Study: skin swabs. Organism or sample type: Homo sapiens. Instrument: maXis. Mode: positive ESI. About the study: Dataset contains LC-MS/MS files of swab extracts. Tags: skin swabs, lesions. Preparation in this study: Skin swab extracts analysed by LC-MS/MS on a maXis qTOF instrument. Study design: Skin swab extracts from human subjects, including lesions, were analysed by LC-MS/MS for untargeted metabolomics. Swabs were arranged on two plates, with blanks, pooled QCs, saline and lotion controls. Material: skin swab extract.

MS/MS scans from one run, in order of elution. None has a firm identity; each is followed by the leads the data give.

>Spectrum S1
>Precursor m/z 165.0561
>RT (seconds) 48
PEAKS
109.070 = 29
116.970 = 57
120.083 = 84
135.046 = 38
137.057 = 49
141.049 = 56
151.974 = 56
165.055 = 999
Ion formula probably C9H9O3+. This scan alone may not settle the call.

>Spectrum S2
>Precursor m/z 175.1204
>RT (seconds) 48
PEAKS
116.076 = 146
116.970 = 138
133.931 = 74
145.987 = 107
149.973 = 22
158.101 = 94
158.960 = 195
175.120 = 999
Ion formula probably C6H15N4O2+. This scan alone may not settle the call.

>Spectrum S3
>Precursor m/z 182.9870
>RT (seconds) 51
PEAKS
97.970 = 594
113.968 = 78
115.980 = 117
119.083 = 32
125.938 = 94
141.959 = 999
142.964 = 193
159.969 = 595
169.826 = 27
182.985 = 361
Reads as inorganic or metal-containing ion. Confidence 0.80.

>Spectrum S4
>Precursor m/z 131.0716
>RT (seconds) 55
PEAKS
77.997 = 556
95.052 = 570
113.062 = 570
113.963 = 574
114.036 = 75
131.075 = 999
Losses from the precursor: H2O to 113.062, 2 H2O to 95.052.

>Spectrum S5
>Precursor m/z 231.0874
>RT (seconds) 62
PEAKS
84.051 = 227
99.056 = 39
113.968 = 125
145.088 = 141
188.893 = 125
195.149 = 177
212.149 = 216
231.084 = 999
Losses from the precursor: C3H2O3 to 145.088. Small ions: 99.056 C4H7N2O+.

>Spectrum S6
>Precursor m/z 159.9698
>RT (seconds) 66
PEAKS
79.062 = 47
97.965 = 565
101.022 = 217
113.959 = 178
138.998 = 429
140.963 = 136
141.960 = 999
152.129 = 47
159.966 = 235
Ion formula probably C4H2NO4S+. This scan alone may not settle the call.

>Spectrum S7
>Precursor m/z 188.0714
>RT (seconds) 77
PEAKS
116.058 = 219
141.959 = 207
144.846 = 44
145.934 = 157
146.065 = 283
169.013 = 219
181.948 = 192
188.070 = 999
Ion formula C11H10NO2+; adduct and structure open. This scan alone may not settle the call.

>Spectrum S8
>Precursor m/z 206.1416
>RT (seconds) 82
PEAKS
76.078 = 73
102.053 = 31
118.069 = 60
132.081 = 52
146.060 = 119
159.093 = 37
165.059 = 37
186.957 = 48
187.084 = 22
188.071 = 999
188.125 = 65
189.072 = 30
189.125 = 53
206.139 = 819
Ion formula C9H20NO4+; adduct and structure open. Much of the strong signal is not assigned to this ion.
